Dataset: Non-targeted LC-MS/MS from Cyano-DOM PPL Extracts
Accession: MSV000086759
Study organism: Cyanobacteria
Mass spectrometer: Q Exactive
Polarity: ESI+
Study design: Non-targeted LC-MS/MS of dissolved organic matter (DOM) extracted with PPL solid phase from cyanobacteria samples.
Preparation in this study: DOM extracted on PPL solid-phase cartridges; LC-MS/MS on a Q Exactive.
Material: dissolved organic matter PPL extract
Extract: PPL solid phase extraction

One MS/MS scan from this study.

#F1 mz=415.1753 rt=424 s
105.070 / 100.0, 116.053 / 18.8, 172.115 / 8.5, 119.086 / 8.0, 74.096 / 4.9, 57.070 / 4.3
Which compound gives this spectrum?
Low-mass fragments fit 119.086 C9H11+, 105.070 C8H9+.
